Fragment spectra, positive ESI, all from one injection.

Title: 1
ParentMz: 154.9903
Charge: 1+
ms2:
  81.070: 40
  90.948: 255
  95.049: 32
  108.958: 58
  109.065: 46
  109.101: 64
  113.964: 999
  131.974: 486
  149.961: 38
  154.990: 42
Probably not a sample metabolite as such: iron adduct ion, FeC4H7N2O+. (p = 0.92). Retention 0.6 min.

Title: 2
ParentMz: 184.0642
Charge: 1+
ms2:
  86.096: 61  # C5H12N+ (H2O4S lost)
  104.107: 999  # C5H14NO+ (SO3 lost)
  124.076: 56
  138.055: 48
  142.939: 37
  166.013: 41
  166.049: 43
  166.098: 34
  166.122: 47
  184.063: 778  # C5H14NO4S+ precursor
Ion formula probably C5H14NO4S+. Another ion of the same compound would help confirm this. (p = 0.53). Retention 0.7 min.

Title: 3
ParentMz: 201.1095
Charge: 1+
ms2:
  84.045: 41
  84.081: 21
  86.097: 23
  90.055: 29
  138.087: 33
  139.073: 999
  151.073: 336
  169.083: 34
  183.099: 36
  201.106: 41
Ion formula probably C6H13N6O2+. (p = 0.82). Retention 1.0 min.
Candidates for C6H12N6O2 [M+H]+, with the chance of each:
COCNc1nc(N)nc(NCO)n1: 0.41
something else: 0.59

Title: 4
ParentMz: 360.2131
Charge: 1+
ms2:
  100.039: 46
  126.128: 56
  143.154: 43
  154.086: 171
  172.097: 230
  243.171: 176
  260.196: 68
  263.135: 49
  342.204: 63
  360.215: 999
Tentative formulas, best first: C16H30N3O6+ (79% of fragment height). The first would be C16H29N3O6 as [M+H]+. Assuming C16H30N3O6+: peaks explained: 260.196 C12H26N3O3+, 243.171 C12H23N2O3+, 172.097 C8H14NO3+, 154.086 C8H12NO2+, 143.154 C8H19N2+, 126.128 C8H16N+, 100.039 C4H6NO2+. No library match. Retention 1.1 min.

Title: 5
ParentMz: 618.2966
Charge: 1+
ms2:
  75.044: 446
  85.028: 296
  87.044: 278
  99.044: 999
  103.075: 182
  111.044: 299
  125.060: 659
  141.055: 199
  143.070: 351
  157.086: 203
Tentative formulas, best first: C25H48NO16+ (91% of fragment height); C38H40N3O5+ (94% of fragment height). The first would be C25H44O16 as [M+NH4]+. Assuming C25H48NO16+: assigned ions: 157.086 C8H13O3+, 143.070 C7H11O3+, 141.055 C7H9O3+, 125.060 C7H9O2+, 111.044 C6H7O2+, 103.075 C5H11O2+, 99.044 C5H7O2+, 87.044 C4H7O2+, 85.028 C4H5O2+, 75.044 C3H7O2+. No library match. Retention 1.2 min.

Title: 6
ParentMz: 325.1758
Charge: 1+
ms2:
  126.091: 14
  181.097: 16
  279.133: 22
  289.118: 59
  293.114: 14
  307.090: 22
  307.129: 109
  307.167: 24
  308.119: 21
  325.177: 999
Ion formula probably C16H25N2O5+. The call may need more than this one scan. Retention 2.0 min.

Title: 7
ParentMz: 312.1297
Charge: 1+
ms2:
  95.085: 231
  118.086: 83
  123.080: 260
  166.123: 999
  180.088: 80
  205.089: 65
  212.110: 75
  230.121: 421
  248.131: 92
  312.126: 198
Small ions: 118.086 C5H12NO2+, 95.085 C7H11+. Tentative formulas, best first: C12H26NO4S2+ (80% of fragment height). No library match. Retention 2.3 min.

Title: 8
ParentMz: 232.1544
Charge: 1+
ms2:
  85.029: 999  # C4H5O2+ (C7H17NO2 lost)
  138.055: 27
  144.102: 26
  168.099: 29
  173.078: 176
  186.124: 50
  197.076: 26
  204.083: 28
  214.079: 29
  214.118: 36
The ion is C11H22NO4+. This scan alone may not settle the call. (p = 0.98). Retention 2.4 min.

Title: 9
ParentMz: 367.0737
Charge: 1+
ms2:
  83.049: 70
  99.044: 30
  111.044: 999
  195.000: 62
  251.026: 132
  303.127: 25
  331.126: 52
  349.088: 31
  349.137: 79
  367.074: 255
Tentative formulas, best first: C20H16O5P+ (58% of fragment height); C21H16ClO4+ (58% of fragment height). Assuming C20H16O5P+: fragments: 111.044 C6H7O2+, 83.049 C5H7O+. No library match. Retention 3.0 min.

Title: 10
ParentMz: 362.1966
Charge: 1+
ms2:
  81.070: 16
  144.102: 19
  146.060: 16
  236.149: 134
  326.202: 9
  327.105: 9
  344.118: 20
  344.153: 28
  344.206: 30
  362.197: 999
Small ions: 144.102 C7H14NO2+, 81.070 C6H9+. Tentative formulas, best first: C20H28NO5+ (46% of fragment height). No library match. Retention 3.0 min.

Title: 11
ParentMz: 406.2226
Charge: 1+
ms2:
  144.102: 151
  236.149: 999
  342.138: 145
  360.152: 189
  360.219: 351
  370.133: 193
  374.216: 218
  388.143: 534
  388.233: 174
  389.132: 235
Small ions: 144.102 C7H14NO2+. No formula scored well. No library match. Retention 3.3 min.

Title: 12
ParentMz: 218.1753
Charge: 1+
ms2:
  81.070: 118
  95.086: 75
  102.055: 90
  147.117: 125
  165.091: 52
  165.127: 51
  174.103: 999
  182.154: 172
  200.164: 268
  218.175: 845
C11H24NO3+; most likely C11H23NO3 as [M+H]+. No structure assigned. Retention 4.0 min.

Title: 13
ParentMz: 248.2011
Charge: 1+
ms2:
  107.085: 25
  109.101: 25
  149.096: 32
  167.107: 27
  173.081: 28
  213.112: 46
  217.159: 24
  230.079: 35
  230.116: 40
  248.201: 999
Ion formula probably C16H26NO+. Retention 4.4 min.

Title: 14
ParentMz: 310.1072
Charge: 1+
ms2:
  107.086: 193  # C8H11+
  146.060: 949  # C9H8NO+ (C9H8O3 lost)
  175.148: 999
  190.050: 261  # C10H8NO3+ (C8H8O lost)
  232.097: 193
  250.086: 992  # C16H12NO2+ (C2H4O2 lost)
  264.102: 232  # C17H14NO2+ (CH2O2 lost)
  292.123: 216
  292.192: 311
  310.109: 347  # C18H16NO4+ precursor
The ion is C18H16NO4+. (p = 0.99). Retention 4.5 min.

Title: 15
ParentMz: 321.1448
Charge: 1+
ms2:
  174.055: 103  # C10H8NO2+ (C6H13NO3 lost)
  243.113: 179  # C14H15N2O2+ (C2H6O3 lost)
  257.127: 175
  258.113: 262  # C15H16NO3+ (CH5NO2 lost)
  260.128: 123  # C15H18NO3+ (CH3NO2 lost)
  275.130: 76
  285.123: 999  # C16H17N2O3+ (2 H2O lost)
  303.131: 311
  303.163: 79
  304.119: 92
The ion is C16H21N2O5+. This scan alone may not settle the call. (p = 0.96). Retention 5.2 min.

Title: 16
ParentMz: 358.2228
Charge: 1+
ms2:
  85.029: 255  # C4H5O2+
  86.097: 999
  133.101: 221
  151.112: 182  # C10H15O+
  199.180: 552
  227.176: 190
  305.138: 226
  305.175: 215  # C18H25O4+ (2 H2O + NH3 lost)
  323.149: 289
  326.187: 275
Ion formula probably C18H32NO6+. This scan alone may not settle the call. (p = 0.77). Retention 5.2 min.

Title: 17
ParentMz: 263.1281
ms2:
  161.096: 251  # C11H13O+ (C4H6O3 lost)
  175.111: 248  # C12H15O+ (C3H4O3 lost)
  189.105: 258
  199.111: 211  # C14H15O+ (CH2O2 + H2O lost)
  203.106: 335  # C13H15O2+ (C2H4O2 lost)
  217.122: 413  # C14H17O2+ (CH2O2 lost)
  221.116: 320  # C13H17O3+ (C2H2O lost)
  245.082: 251
  245.115: 427
  263.129: 999  # C15H19O4+ precursor
The ion is C15H19O4+. (p = 1.00). Retention 5.3 min.
Candidates, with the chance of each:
Helenalin, C=C1C(=O)OC2CC(C)C3C=CC(=O)C3(C)C(O)C12 as [M+H]+: 0.24
Artemisitene, C=C1C(=O)OC2OC3(C)CCC4C(C)CCC1C24OO3 as [M+H-H2O]+: 0.03
something else: 0.73

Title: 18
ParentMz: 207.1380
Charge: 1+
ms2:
  99.044: 188  # C5H7O2+ (C8H12 lost)
  105.070: 131  # C8H9+ (C5H10O2 lost)
  107.085: 142  # C8H11+ (C5H8O2 lost)
  119.085: 140  # C9H11+ (C4H8O2 lost)
  147.117: 199  # C11H15+ (C2H4O2 lost)
  149.096: 714  # C10H13O+ (C3H6O lost)
  161.096: 153  # C11H13O+ (C2H6O lost)
  189.054: 283
  189.127: 403  # C13H17O+ (H2O lost)
  207.138: 999  # C13H19O2+ precursor
C13H19O2+; most likely C13H18O2 as [M+H]+. No structure assigned. (p = 0.79). Retention 5.8 min.
Candidates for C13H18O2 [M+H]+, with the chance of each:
4-Oxo-b-ionone, CC(=O)C=CC1=C(C)C(=O)CCC1(C)C: 0.07
CC1=CCC2(O1)C(C)=CC(=O)CC2(C)C: 0.06
3,5,5-trimethyl-4-[(E)-3-oxobut-1-enyl]cyclohex-3-en-1-one, CC(=O)C=CC1=C(C)CC(=O)CC1(C)C: 0.05
something else: 0.82

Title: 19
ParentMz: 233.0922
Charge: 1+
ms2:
  145.101: 170  # C11H13+ (CN2O3 lost)
  159.117: 157
  161.108: 135  # C10H13N2+ (C2O3 lost)
  173.096: 154
  187.087: 217  # C11H11N2O+ (CH2O2 lost)
  187.112: 145
  189.102: 999  # C11H13N2O+ (CO2 lost)
  205.097: 462  # C11H13N2O2+ (CO lost)
  215.142: 125
  233.092: 660  # C12H13N2O3+ precursor
C12H13N2O3+; most likely C12H12N2O3 as [M+H]+. No structure assigned. (p = 0.83). Retention 5.9 min.
Candidates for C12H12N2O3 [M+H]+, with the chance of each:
4,6,7-trimethyl-3-oxoquinoxaline-2-carboxylic acid, Cc1cc2nc(C(=O)O)c(=O)n(C)c2cc1C: 0.22
2-(6,7-dimethyl-3-oxo-4H-quinoxalin-2-yl)acetic acid, Cc1cc2nc(CC(=O)O)c(=O)[nH]c2cc1C: 0.07
something else: 0.71

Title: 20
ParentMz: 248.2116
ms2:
  81.070: 317  # C6H9+ (C9H17N3 lost)
  84.081: 62  # C5H10N+ (C10H16N2 lost)
  95.086: 56  # C7H11+ (C8H15N3 lost)
  98.096: 57  # C6H12N+ (C9H14N2 lost)
  123.117: 491  # C9H15+ (C6H11N3 lost)
  140.143: 62  # C9H18N+ (C6H8N2 lost)
  188.105: 25
  230.081: 39
  230.117: 72
  248.212: 999  # C15H26N3+ precursor
C15H26N3+; most likely C15H25N3 as [M+H]+. No structure assigned. (p = 0.82). Retention 6.1 min.

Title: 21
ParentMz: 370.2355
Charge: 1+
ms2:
  104.107: 999  # C5H14NO+
  184.073: 137  # C5H15NO4P+ (C11H22O2 lost)
  289.143: 130
  307.154: 178
  317.138: 129
  317.174: 141
  335.148: 284
  335.185: 166
  353.159: 151
  370.240: 485
Tentatively the lipid LPC O-8:0 (C16H36NO6P, [M+H]+). (p = 0.56). Retention 6.4 min.

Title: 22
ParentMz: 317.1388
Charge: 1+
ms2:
  95.086: 344  # C7H11+
  97.028: 641  # C5H5O2+
  107.086: 364  # C8H11+
  109.101: 313  # C8H13+
  133.101: 999
  159.117: 303  # C12H15+ (C6H6O5 lost)
  271.170: 373
  299.165: 421
  299.201: 491
  317.137: 526  # C18H21O5+ precursor
C18H21O5+; most likely C18H20O5 as [M+H]+. No structure assigned. (p = 0.86). Retention 8.5 min.
Candidates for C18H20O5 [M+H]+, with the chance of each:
Sorgolactone, CC1=CC(OC=C2C(=O)OC3C4=C(CCCC4C)CC23)OC1=O: 0.24
CC1=CC=CC(C)(C)C1C=CC(=O)OCc1cc(=O)c(O)co1: 0.11
something else: 0.65

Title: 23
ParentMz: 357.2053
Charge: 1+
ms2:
  81.070: 157  # C6H9+
  93.070: 154  # C7H9+
  95.086: 191  # C7H11+
  107.085: 264  # C8H11+
  109.101: 149  # C8H13+
  119.085: 168  # C9H11+
  121.101: 168
  145.101: 195  # C11H13+
  339.195: 213
  357.204: 999  # C20H30NaO4+ precursor
Ion formula probably C20H30NaO4+. Another ion of the same compound would help confirm this. (p = 0.86). Retention 9.5 min.

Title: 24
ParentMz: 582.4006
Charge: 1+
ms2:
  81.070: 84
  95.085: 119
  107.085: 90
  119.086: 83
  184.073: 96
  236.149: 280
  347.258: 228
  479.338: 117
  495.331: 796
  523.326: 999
Mass differences fit C3H9N to 523.326. Tentative formulas, best first: C32H56NO8+ (100% of fragment height). The first would be C32H52O8 as [M+NH4]+. Assuming C32H56NO8+: peaks explained: 523.326 C29H47O8+, 495.331 C28H47O7+, 479.338 C28H47O6+, 347.258 C22H35O3+, 236.149 C10H22NO5+, 119.086 C9H11+, 107.085 C8H11+, 95.085 C7H11+, 81.070 C6H9+. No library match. Retention 10.1 min.

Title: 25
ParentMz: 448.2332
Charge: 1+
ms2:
  81.070: 655  # C6H9+
  89.060: 458
  93.070: 473  # C7H9+
  95.086: 999  # C7H11+
  107.085: 699  # C8H11+
  109.101: 840  # C8H13+
  119.086: 516  # C9H11+
  121.101: 484
  123.117: 517  # C9H15+
  230.066: 686  # C9H12NO6+
Ion formula probably C24H34NO7+. (p = 0.77). Retention 10.3 min.

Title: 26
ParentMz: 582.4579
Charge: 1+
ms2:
  81.070: 100  # C6H9+
  93.070: 114  # C7H9+
  95.086: 158  # C7H11+
  107.085: 118  # C8H11+
  109.101: 94  # C8H13+
  121.101: 95
  133.101: 113
  145.101: 89  # C11H13+
  283.263: 999  # C18H35O2+
  564.535: 142
C30H64NO9+; most likely C30H60O9 as [M+NH4]+. No structure assigned. This scan alone may not settle the call. (p = 0.92). Retention 11.5 min.
Candidates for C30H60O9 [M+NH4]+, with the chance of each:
CCCCCCCCCCCCCCCC(=O)OCCOCCOCCOCCOCCOCCOCCO: 0.47
something else: 0.53

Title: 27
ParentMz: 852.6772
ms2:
  91.057: 141
  227.201: 999  # C14H27O2+
  255.232: 242  # C16H31O2+
  283.263: 960  # C18H35O2+
  285.009: 66
  299.062: 74
  355.070: 85
  356.070: 48
  357.069: 61
  852.679: 48  # C46H94NO12+ precursor
Likely CCCCCCCCCCCCCCCC(=O)OCCOCCOCCOCCOCCOCCOCCOCCOCCOC(=O)CCCCCCCCCCC or a close isomer (C46H90O12, [M+NH4]+). (p = 0.75). Retention 11.6 min.
Candidates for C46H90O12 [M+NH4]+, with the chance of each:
CCCCCCCCCCCCCCCC(=O)OCCOCCOCCOCCOCCOCCOCCOCCOCCOC(=O)CCCCCCCCCCC: 0.75
something else: 0.25

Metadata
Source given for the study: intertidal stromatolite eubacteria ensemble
Instrument: Q Exactive
Preparation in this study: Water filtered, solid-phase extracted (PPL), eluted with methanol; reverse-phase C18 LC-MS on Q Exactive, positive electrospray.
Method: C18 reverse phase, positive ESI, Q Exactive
Setting: stromatolite barrage pool
Site: S6
Material: pool water (dissolved organic matter)
Dataset: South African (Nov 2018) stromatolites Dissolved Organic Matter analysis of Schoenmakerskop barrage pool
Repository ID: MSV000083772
